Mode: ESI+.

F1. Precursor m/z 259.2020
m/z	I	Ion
86.0966	1.000	C5H12N+
87.0998	0.075
120.0811	0.103	C8H10N+
146.1179	0.473	C7H16NO2+
167.0341	0.074
205.1226	0.050
215.0708	0.049
243.0654	0.043
259.2016	0.087	precursor
-> [M+H]+ of C13H26N2O3; a weak lead is Leu-leu-ome, COC(=O)C(CC(C)C)NC(=O)C(N)CC(C)C or something close to it. Likely class: Carboxylic acids and derivatives. Confidence 0.50. Retention time: 2.8 min.
Possible structures for C13H26N2O3 [M+H]+ (probability): Leu-leu-ome, COC(=O)C(CC(C)C)NC(=O)C(N)CC(C)C: 50% | other: 50%

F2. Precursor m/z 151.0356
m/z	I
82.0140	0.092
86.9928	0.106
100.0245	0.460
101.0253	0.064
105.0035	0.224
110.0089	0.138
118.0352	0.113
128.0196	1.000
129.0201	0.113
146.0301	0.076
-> Likely magnesium adduct ion: MgC5H7N2O2+. Confidence 0.79. Retention time: 3.0 min.

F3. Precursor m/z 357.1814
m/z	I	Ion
69.0702	0.124	C5H9+
86.0966	0.380	C5H12N+
96.0445	1.000	C5H6NO+
97.0479	0.076
120.0811	0.520	C8H10N+
121.0844	0.075
146.0603	0.303	C9H8NO+
166.0865	0.306	C9H12NO2+
199.1813	0.184
357.1811	0.931	precursor
-> Ion formula probably C20H25N2O4+. Another ion of the same compound would help confirm this. Confidence 0.64. Retention time: 2.8 min.

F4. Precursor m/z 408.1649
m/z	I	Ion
70.0654	0.051
81.0337	0.049	C5H5O+
91.8896	0.091
96.0445	1.000
105.0701	0.129	C8H9+
147.0444	0.105	C9H7O2+
147.1172	0.073	C11H15+
161.0599	0.085	C10H9O2+
187.0758	0.063	C12H11O2+
373.1288	0.122	C20H21O7+ (loss of H2O + NH3)
-> Ion formula probably C20H26NO8+. This scan alone may not settle the call. Confidence 0.89. Retention time: 3.0 min.

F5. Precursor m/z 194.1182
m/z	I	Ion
89.0598	0.584
113.9641	0.165
126.9723	0.197
133.0863	0.219
135.0445	0.409	C8H7O2+ (loss of C3H9N)
135.1173	0.155	C10H15+ (loss of CHNO2)
149.0602	0.260	C9H9O2+ (loss of C2H7N)
149.9617	0.240
172.9777	0.309
194.1181	1.000	precursor
-> Ion formula probably C11H16NO2+. Confidence 0.66. Retention time: 2.9 min.

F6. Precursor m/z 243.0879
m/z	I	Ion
81.0335	0.019	C5H5O+
81.0700	0.019
86.0964	0.016
169.0858	0.019
172.0870	0.135	C10H10N3+ (loss of C2HNO2)
190.0983	0.016
200.0824	0.036	C11H10N3O+ (loss of HNCO)
216.0770	0.121	C11H10N3O2+ (loss of HCN)
226.1803	0.018
243.0878	1.000	precursor
-> Likely lumichrome, Cc1cc2nc3[nH]c(=O)[nH]c(=O)c3nc2cc1C (C12H10N4O2, [M+H]+). Likely class: Pteridines and derivatives. Confidence 0.89. Retention time: 3.0 min.
Possible structures for C12H10N4O2 [M+H]+ (probability): lumichrome, Cc1cc2nc3[nH]c(=O)[nH]c(=O)c3nc2cc1C: 89% | other: 11%

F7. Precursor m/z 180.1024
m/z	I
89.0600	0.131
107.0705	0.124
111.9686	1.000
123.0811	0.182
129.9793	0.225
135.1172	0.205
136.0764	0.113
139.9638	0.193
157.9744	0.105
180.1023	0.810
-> Ion formula C10H14NO2+; adduct and structure open. This scan alone may not settle the call. Some main peaks are unassigned, so the spectrum may be mixed. Retention time: 3.0 min.

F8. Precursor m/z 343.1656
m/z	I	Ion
96.0445	0.169	C5H6NO+
120.0813	0.076	C8H10N+
123.0444	0.113	C7H7O2+
131.0494	0.112	C9H7O+
146.0604	0.085	C9H8NO+
149.0600	0.307	C9H9O2+
161.0599	0.088	C10H9O2+
163.0391	1.000	C9H7O3+
327.1231	0.071
343.1653	0.308	precursor
-> Ion C19H23N2O4+, likely [M+NH4]+ of C19H19NO4; structure open. Confidence 0.70. Retention time: 3.1 min.

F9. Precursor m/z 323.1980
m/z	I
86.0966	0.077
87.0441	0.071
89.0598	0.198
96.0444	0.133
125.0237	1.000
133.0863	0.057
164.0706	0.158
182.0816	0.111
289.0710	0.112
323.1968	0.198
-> Fragments with one fitting formula: 133.0863 C6H13O3+, 125.0237 C6H5O3+, 96.0444 C5H6NO+, 89.0598 C4H9O2+, 87.0441 C4H7O2+, 86.0966 C5H12N+. Often a marker: 89.0598 (polyethylene glycol unit); isomers are possible. Ranked ion formulas (unconfirmed): C15H32O5P+ (score 0.10, explains 52%). Retention time: 2.8 min.

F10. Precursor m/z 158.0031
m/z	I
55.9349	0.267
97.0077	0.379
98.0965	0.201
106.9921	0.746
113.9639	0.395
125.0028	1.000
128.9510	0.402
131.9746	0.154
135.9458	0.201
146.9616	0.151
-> No annotation. Retention time: 2.6 min.

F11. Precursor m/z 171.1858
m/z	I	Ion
72.0811	0.107	C4H10N+ (loss of C6H13N)
86.0966	0.079	C5H12N+ (loss of C5H11N)
89.0710	0.061
100.1122	1.000	C6H14N+ (loss of C4H9N)
113.1076	0.178	C6H13N2+ (loss of C4H10)
128.1437	0.060	C8H18N+ (loss of C2H5N)
142.1468	0.695
143.1500	0.062
148.9772	0.063
171.1858	0.176	precursor
-> Ion C10H23N2+, likely [M+H]+ of C10H22N2; structure open. Confidence 0.89. Retention time: 3.1 min.
Possible structures for C10H22N2 [M+H]+ (probability): N,N,N',N'-tetraethylethene-1,2-diamine, CCN(C=CN(CC)CC)CC: 17% | other: 83%

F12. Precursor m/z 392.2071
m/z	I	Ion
57.0704	0.110	C4H9+
71.0859	0.129	C5H11+
86.0965	0.078
149.0236	1.000	C8H5O3+
150.0268	0.160
167.0341	0.110	C8H7O4+
180.1023	0.118	C10H14NO2+
303.1704	0.071
-> Ion formula probably C21H30NO6+. The call may need more than this one scan. Confidence 0.59. Retention time: 3.0 min.

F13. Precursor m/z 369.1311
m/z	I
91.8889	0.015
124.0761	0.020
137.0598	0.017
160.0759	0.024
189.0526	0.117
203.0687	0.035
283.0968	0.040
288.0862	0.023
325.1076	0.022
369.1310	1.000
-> Fragments with one fitting formula: 124.0761 C7H10NO+. Retention time: 3.0 min.

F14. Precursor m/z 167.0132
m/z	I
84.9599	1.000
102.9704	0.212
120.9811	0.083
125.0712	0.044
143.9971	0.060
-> Likely inorganic or metal-containing ion. Confidence 0.80. Retention time: 2.9 min.

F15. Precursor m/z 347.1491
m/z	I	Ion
123.0443	1.000	C7H7O2+
124.0476	0.081
131.0495	0.196	C9H7O+
149.0599	0.774	C9H9O2+
150.0633	0.071
163.0755	0.466	C10H11O2+
164.0789	0.058
165.0548	0.220	C9H9O3+
193.0864	0.055	C11H13O3+
295.0965	0.114	C18H15O4+ (loss of CH8O2)
-> [M+H]+ of C19H22O6; a weak lead is Hirsutanonol, O=C(CCc1ccc(O)c(O)c1)CC(O)CCc1ccc(O)c(O)c1 or something close to it. Likely class: Diarylheptanoids. Confidence 0.51. Retention time: 3.0 min.
Possible structures for C19H22O6 [M+H]+ (probability): Hirsutanonol, O=C(CCc1ccc(O)c(O)c1)CC(O)CCc1ccc(O)c(O)c1: 23% | 1,7-bis(3,4-dihydroxyphenyl)-6-hydroxyheptan-3-one, O=C(CCc1ccc(O)c(O)c1)CCC(O)Cc1ccc(O)c(O)c1: 21% | other: 56%

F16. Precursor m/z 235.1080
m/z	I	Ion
73.0652	0.061	C4H9O+
93.0701	0.064	C7H9+
147.0919	0.087	C9H11N2+ (loss of C3H4O3)
189.1029	0.119	C11H13N2O+ (loss of CH2O2)
190.0867	0.065	C11H12NO2+ (loss of CH3NO)
191.0820	0.457	C10H11N2O2+ (loss of C2H4O)
192.0851	0.069
217.0973	0.734	C12H13N2O2+ (loss of H2O)
218.1007	0.063
235.1079	1.000	precursor
-> [M+H]+ of C12H14N2O3; best candidate, uncertain: 4-(2-hydroxyethyl)-6,7-dimethyl-1H-quinoxaline-2,3-dione, Cc1cc2[nH]c(=O)c(=O)n(CCO)c2cc1C. Confidence 0.53. Retention time: 2.8 min.
Possible structures for C12H14N2O3 [M+H]+ (probability): 4-(2-hydroxyethyl)-6,7-dimethyl-1H-quinoxaline-2,3-dione, Cc1cc2[nH]c(=O)c(=O)n(CCO)c2cc1C: 53% | other: 47%

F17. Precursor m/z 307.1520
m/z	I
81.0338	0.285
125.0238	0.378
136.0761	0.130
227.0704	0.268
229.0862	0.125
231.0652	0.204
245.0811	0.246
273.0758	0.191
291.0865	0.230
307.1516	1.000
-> Fragments with one fitting formula: 136.0761 C8H10NO+, 125.0238 C6H5O3+, 81.0338 C5H5O+. Often a marker: 136.0761 (tyrosine immonium); isomers are possible. Retention time: 2.7 min.

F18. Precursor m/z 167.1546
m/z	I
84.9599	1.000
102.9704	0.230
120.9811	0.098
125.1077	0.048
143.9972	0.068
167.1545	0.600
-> Ion formula probably C10H19N2+. The call may need more than this one scan. Some main peaks are unassigned, so the spectrum may be mixed. Retention time: 3.1 min.

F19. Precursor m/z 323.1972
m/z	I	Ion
108.0809	0.637	C7H10N+
125.0238	0.081	C6H5O3+
138.0917	0.099	C8H12NO+
166.0864	0.162	C9H12NO2+
168.1022	1.000	C9H14NO2+
169.1056	0.132
180.1022	0.609	C10H14NO2+
181.1055	0.086
245.1648	0.123	C15H21N2O+ (loss of C2H6O3)
305.1863	0.146	C17H25N2O3+ (loss of H2O)
-> Ion formula probably C17H27N2O4+. Confidence 0.64. Retention time: 3.1 min.

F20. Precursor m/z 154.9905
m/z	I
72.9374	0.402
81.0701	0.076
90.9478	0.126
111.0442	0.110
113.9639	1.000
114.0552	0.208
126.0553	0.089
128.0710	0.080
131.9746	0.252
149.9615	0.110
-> Likely iron adduct ion: FeC4H7N2O+. Confidence 0.97. Retention time: 2.7 min.

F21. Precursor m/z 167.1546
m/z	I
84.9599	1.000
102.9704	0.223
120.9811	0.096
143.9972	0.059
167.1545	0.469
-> Ion formula probably C10H19N2+. The call may need more than this one scan. Some main peaks are unassigned, so the spectrum may be mixed. Retention time: 2.8 min.

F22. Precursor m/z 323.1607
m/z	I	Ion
124.0761	0.208	C7H10NO+
136.0761	0.103	C8H10NO+
164.0707	1.000	C9H10NO2+
165.0742	0.097
182.0817	0.929	C9H12NO3+
183.0851	0.093
-> Ion formula probably C16H23N2O5+. Confidence 0.51. Retention time: 2.7 min.

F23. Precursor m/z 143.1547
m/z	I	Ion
72.0811	0.216	C4H10N+ (loss of C4H9N)
84.9598	0.349
85.0762	0.096	C4H9N2+ (loss of C4H10)
100.1122	0.516	C6H14N+ (loss of C2H5N)
102.9704	0.071
114.1154	1.000
115.1187	0.064
120.0239	0.131
121.9664	0.109
143.1546	0.135	precursor
-> Ion C8H19N2+, likely [M+H]+ of C8H18N2; structure open. Confidence 0.74. Retention time: 3.1 min.

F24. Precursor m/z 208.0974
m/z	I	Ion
84.9598	0.487
120.0810	1.000	C8H10N+ (loss of C3H4O3)
131.0859	0.250	C10H11+ (loss of CH3NO3)
143.9974	0.126
145.1014	0.132
148.0760	0.219	C9H10NO+ (loss of C2H4O2)
149.0963	0.214	C10H13O+ (loss of CHNO2)
162.0917	0.136	C10H12NO+ (loss of CH2O2)
166.0864	0.322	C9H12NO2+ (loss of C2H2O)
191.1074	0.123
-> Ion C11H14NO3+, likely [M+H]+ of C11H13NO3; structure open. Confidence 0.89. Retention time: 2.7 min.
Possible structures for C11H13NO3 [M+H]+ (probability): N-acetylphenylalanine, CC(=O)NC(Cc1ccccc1)C(=O)O: 28% | other: 72%

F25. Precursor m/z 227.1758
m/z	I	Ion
83.0859	0.053	C6H11+
90.9767	0.401
91.8883	0.094
100.1122	1.000	C6H14N+
158.9645	0.091
163.9406	0.108
181.9517	0.076
209.1561	0.067
209.1649	0.214	C12H21N2O+ (loss of H2O)
227.1753	0.467	precursor
-> Ion C12H23N2O2+, likely [M+H]+ of C12H22N2O2; structure open. This scan alone may not settle the call. Confidence 0.76. Retention time: 2.8 min.

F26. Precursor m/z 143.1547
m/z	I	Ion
72.0811	0.179	C4H10N+ (loss of C4H9N)
79.0181	0.251
84.9599	0.443
85.0762	0.091	C4H9N2+ (loss of C4H10)
88.0233	0.158
100.1122	0.498	C6H14N+ (loss of C2H5N)
102.9704	0.095
114.1154	1.000
120.0239	0.174
143.1546	0.152	precursor
-> Ion C8H19N2+, likely [M+H]+ of C8H18N2; structure open. Confidence 0.74. Retention time: 2.8 min.

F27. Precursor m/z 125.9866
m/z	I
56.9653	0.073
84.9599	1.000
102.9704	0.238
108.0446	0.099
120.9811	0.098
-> Likely calcium adduct ion: CaC3H4NO2+. Confidence 0.65. Retention time: 3.1 min.

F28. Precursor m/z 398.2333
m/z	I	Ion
70.0655	0.163	C4H8N+
86.0966	0.185	C5H12N+
96.0444	0.641	C5H6NO+
107.0857	0.152	C8H11+
129.0548	0.144	C6H9O3+
147.0655	0.111	C6H11O4+
229.1550	0.153
239.1794	0.249	C18H23+
285.1852	0.247	C19H25O2+
398.2330	1.000	precursor
-> Ion formula probably C24H32NO4+. Confidence 0.57. Retention time: 2.7 min.

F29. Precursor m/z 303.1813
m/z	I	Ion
90.9768	0.247
115.0757	0.365	C6H11O2+
119.0858	1.000	C9H11+
120.0894	0.178
159.1170	0.288	C12H15+
180.1024	0.715
203.1434	0.378	C14H19O+
211.1486	0.284
285.1849	0.280
303.1797	0.595	precursor
-> Ion formula probably C15H27O6+. This scan alone may not settle the call. Confidence 0.83. Retention time: 2.8 min.

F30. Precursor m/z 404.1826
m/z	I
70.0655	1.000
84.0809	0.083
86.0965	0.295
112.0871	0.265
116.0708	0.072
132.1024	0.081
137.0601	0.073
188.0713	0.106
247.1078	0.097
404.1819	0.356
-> Fragments with one fitting formula: 137.0601 C8H9O2+, 132.1024 C6H14NO2+, 116.0708 C5H10NO2+, 112.0871 C5H10N3+, 86.0965 C5H12N+, 84.0809 C5H10N+, 70.0655 C4H8N+. Often a marker: 86.0965 (leucine or isoleucine immonium), 70.0655 (proline immonium); isomers are possible. Ranked ion formulas (unconfirmed): C20H26N3O6+ (score 0.23, explains 74%). Retention time: 2.9 min.

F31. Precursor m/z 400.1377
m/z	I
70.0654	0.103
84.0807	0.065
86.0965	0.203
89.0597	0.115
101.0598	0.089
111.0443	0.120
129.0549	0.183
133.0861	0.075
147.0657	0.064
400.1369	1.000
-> Fragments with one fitting formula: 147.0657 C6H11O4+, 133.0861 C6H13O3+, 129.0549 C6H9O3+, 111.0443 C6H7O2+, 101.0598 C5H9O2+, 89.0597 C4H9O2+, 86.0965 C5H12N+, 84.0807 C5H10N+, 70.0654 C4H8N+. Often a marker: 133.0861 (polyethylene glycol unit), 89.0597 (polyethylene glycol unit), 86.0965 (leucine or isoleucine immonium); isomers are possible. Ranked ion formulas (unconfirmed): C14H27NO10P+ (score 0.23, explains 80%). Retention time: 2.8 min.

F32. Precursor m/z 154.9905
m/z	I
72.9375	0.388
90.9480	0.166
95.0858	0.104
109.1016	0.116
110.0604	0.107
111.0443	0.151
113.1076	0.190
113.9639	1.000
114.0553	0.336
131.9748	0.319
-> Likely iron adduct ion: FeC4H7N2O+. Confidence 0.97. Retention time: 3.1 min.

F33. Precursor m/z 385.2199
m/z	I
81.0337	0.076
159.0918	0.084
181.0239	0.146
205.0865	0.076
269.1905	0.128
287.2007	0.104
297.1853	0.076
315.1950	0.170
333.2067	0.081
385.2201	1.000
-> Fragments with one fitting formula: 159.0918 C10H11N2+, 81.0337 C5H5O+. Often a marker: 159.0918 (tryptophan immonium); isomers are possible. Retention time: 3.0 min.

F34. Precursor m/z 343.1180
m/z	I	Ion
81.0337	0.073	C5H5O+
89.0598	0.078	C4H9O2+
96.0445	0.222
120.0812	0.080
123.0443	1.000	C7H7O2+
124.0479	0.071
146.0603	0.074
163.0392	0.135	C9H7O3+
203.0713	0.109	C12H11O3+
343.1175	0.136	precursor
-> Ion C19H19O6+, likely [M+H]+ of C19H18O6; structure open. Confidence 0.77. Retention time: 3.0 min.

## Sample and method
Organism or sample type: Homo sapiens
Mass spectrometer: Q Exactive
Preparation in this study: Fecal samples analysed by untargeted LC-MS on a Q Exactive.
Material: feces
Clinical group: inflammatory bowel disease
Project: IBD Stool Samples Metabolomics
Accession: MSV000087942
